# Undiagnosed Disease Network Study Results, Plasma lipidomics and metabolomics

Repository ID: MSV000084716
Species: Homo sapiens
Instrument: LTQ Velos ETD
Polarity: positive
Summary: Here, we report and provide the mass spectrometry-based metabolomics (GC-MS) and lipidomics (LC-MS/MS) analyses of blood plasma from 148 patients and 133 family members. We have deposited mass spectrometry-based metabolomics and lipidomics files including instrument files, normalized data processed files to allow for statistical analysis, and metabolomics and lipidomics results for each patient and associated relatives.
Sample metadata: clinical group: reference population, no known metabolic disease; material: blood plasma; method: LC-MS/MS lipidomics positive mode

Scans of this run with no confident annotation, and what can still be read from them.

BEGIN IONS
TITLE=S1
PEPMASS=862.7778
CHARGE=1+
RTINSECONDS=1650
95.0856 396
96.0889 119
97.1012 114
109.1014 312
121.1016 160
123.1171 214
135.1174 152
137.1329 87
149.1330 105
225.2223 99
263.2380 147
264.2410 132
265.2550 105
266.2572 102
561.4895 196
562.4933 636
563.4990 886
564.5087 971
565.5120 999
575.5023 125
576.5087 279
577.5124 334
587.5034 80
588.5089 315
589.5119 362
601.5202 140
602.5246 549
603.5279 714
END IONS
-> Best ion formula, uncertain: C54H102NO6+. What was isolated is the M+2 isotope of that ion.

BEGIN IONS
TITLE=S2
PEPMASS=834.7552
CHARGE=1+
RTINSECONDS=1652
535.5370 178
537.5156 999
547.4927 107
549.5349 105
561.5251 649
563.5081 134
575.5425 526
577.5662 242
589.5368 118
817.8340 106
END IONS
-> Ion formula C52H100NO6+; adduct and structure open. This scan alone may not settle the call.

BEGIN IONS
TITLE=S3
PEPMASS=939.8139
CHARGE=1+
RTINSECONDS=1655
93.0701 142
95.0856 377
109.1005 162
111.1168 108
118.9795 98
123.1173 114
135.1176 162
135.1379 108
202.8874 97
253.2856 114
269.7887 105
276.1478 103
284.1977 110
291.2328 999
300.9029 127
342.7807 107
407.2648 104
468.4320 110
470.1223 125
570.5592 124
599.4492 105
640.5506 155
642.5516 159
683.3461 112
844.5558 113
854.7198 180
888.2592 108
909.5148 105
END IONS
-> Best ion formula, uncertain: C59H107N2O6+. Another ion of the same compound would help confirm this. (p = 0.86).
Assigned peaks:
  93.0701: C7H9+
  95.0856: C7H11+
  109.1005: C8H13+
  111.1168: C8H15+
  123.1173: C9H15+
  135.1176: C10H15+
  276.1478: C15H20N2O3+•
  291.2328: C19H31O2+
  468.4320: C33H56O+•
  640.5506: C38H74NO6+

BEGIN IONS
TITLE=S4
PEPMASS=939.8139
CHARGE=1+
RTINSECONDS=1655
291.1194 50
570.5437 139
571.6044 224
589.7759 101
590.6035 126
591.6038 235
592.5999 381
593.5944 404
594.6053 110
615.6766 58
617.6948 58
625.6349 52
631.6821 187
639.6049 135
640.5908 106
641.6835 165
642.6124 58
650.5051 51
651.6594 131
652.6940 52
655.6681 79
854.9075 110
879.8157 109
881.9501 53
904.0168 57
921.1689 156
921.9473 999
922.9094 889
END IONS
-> Best ion formula, uncertain: C59H107N2O6+. Another ion of the same compound would help confirm this.

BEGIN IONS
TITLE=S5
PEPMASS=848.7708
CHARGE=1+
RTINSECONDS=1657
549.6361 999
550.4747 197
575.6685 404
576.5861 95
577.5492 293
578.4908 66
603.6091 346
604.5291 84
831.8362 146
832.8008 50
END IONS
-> C53H102NO6+; most likely C53H98O6 as [M+NH4]+. No structure assigned. (p = 0.76).
Assigned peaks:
  549.6361: C39H81+
  603.6091: C41H79O2+
  604.5291: C38H70NO4+

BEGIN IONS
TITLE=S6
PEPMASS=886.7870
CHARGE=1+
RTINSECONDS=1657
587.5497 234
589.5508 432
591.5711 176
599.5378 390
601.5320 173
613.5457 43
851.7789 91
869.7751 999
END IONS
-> Best ion formula, uncertain: C56H104NO6+.

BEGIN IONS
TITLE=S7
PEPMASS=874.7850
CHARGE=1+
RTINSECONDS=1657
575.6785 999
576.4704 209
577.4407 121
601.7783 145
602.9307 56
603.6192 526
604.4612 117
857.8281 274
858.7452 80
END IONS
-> Best ion formula, uncertain: C55H104NO6+. This scan alone may not settle the call.

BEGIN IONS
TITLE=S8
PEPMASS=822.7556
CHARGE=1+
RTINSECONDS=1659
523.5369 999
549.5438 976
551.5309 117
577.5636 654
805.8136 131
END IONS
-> Best ion formula, uncertain: C51H100NO6+. This scan alone may not settle the call.

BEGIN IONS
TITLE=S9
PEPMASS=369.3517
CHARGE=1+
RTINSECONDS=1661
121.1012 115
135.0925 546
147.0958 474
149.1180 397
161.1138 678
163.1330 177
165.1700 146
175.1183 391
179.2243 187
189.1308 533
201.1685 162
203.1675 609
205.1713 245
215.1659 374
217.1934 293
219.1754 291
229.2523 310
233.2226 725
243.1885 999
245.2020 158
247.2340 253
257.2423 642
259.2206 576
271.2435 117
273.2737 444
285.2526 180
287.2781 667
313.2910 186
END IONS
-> Ion formula C27H45+; adduct and structure open. This scan alone may not settle the call. Some main peaks are unassigned, so the spectrum may be mixed.

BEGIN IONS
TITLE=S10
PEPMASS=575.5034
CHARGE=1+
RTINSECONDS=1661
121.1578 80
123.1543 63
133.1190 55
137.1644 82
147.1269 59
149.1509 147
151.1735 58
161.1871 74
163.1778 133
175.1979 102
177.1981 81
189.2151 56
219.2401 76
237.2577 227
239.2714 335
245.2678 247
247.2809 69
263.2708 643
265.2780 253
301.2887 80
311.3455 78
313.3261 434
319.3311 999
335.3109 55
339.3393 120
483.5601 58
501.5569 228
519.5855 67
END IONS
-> Ion formula C37H67O4+; adduct and structure open. This scan alone may not settle the call.

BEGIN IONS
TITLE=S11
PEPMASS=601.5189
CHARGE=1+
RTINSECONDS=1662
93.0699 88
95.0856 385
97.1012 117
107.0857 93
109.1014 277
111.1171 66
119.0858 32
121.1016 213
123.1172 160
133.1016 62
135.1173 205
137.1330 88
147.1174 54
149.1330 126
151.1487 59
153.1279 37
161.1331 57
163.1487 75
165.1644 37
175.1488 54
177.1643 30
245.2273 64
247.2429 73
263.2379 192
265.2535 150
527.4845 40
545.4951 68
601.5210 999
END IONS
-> C39H69O4+; most likely C39H70O5 as [M+H-H2O]+. No structure assigned. (p = 0.85).
Assigned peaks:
  93.0699: C7H9+
  95.0856: C7H11+
  97.1012: C7H13+
  107.0857: C8H11+
  109.1014: C8H13+
  111.1171: C8H15+
  119.0858: C9H11+
  121.1016: C9H13+
  123.1172: C9H15+
  133.1016: C10H13+
  135.1173: C10H15+
  137.1330: C10H17+
  147.1174: C11H15+
  149.1330: C11H17+
  151.1487: C11H19+
  153.1279: C10H17O+
  161.1331: C12H17+
  163.1487: C12H19+
  165.1644: C12H21+
  175.1488: C13H19+
  177.1643: C13H21+
  245.2273: C18H29+
  247.2429: C18H31+
  263.2379: C18H31O+
  265.2535: C18H33O+
  527.4845: C36H63O2+
  545.4951: C36H65O3+
  601.5210: C39H69O4+ precursor

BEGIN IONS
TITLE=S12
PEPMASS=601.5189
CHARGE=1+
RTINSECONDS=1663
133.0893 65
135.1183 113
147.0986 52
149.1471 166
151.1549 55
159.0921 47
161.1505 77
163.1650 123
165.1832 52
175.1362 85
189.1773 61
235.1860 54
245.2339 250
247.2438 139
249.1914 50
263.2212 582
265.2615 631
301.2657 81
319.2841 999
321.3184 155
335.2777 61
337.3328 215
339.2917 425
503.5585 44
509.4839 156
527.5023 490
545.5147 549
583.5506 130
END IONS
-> Best ion formula, uncertain: C39H69O4+. This scan alone may not settle the call.

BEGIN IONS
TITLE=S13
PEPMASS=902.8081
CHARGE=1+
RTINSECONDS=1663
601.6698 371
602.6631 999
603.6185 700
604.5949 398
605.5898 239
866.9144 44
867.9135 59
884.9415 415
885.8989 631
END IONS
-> Best ion formula, uncertain: C57H106NO6+. What was isolated is the M+2 isotope of that ion.

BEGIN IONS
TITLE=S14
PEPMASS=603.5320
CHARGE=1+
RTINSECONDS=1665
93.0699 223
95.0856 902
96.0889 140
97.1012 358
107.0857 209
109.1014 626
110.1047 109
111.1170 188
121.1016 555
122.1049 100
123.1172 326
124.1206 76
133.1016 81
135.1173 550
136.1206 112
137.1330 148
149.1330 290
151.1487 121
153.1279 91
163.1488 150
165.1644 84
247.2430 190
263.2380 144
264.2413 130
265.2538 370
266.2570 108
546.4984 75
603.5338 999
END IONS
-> C39H71O4+; most likely C39H72O5 as [M+H-H2O]+. No structure assigned. (p = 0.88).
Assigned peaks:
  93.0699: C7H9+
  95.0856: C7H11+
  97.1012: C7H13+
  107.0857: C8H11+
  109.1014: C8H13+
  111.1170: C8H15+
  121.1016: C9H13+
  123.1172: C9H15+
  133.1016: C10H13+
  135.1173: C10H15+
  137.1330: C10H17+
  149.1330: C11H17+
  151.1487: C11H19+
  153.1279: C10H17O+
  163.1488: C12H19+
  165.1644: C12H21+
  247.2430: C18H31+
  263.2380: C18H31O+
  265.2538: C18H33O+
  603.5338: C39H71O4+ precursor

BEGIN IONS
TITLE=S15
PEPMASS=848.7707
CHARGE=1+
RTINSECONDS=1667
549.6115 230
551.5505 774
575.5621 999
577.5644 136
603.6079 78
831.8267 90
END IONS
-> Ion formula C53H102NO6+; adduct and structure open. This scan alone may not settle the call.

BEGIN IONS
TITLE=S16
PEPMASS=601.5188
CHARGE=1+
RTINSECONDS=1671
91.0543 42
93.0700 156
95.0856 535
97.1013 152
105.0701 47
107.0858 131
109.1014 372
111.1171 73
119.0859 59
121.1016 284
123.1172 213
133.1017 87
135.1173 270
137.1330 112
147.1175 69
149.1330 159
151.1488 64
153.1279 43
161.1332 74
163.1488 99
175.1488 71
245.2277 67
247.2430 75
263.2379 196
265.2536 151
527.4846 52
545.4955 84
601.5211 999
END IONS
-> C39H69O4+; most likely C39H70O5 as [M+H-H2O]+. No structure assigned. (p = 0.85).
Assigned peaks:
  91.0543: C7H7+
  93.0700: C7H9+
  95.0856: C7H11+
  97.1013: C7H13+
  105.0701: C8H9+
  107.0858: C8H11+
  109.1014: C8H13+
  111.1171: C8H15+
  119.0859: C9H11+
  121.1016: C9H13+
  123.1172: C9H15+
  133.1017: C10H13+
  135.1173: C10H15+
  137.1330: C10H17+
  147.1175: C11H15+
  149.1330: C11H17+
  151.1488: C11H19+
  153.1279: C10H17O+
  161.1332: C12H17+
  163.1488: C12H19+
  175.1488: C13H19+
  245.2277: C18H29+
  247.2430: C18H31+
  263.2379: C18H31O+
  265.2536: C18H33O+
  527.4846: C36H63O2+
  545.4955: C36H65O3+
  601.5211: C39H69O4+ precursor

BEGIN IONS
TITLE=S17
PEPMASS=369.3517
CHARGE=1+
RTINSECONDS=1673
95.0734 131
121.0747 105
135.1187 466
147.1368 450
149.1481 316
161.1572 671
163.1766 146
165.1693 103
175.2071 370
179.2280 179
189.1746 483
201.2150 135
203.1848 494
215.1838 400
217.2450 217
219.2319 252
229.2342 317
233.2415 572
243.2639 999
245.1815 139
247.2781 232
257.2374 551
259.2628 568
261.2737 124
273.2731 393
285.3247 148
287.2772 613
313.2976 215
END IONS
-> Best ion formula, uncertain: C27H45+. This scan alone may not settle the call. Some main peaks are unassigned, so the spectrum may be mixed.

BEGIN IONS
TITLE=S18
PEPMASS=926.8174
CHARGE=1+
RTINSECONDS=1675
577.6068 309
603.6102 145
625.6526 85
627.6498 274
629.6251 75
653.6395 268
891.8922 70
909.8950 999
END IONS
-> Best ion formula, uncertain: C59H108NO6+. This scan alone may not settle the call. Some main peaks are unassigned, so the spectrum may be mixed.

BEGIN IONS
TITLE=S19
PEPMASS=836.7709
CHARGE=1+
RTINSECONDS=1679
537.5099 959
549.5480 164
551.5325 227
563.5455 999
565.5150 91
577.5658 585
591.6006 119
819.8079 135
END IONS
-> Ion formula C52H102NO6+; adduct and structure open. This scan alone may not settle the call.
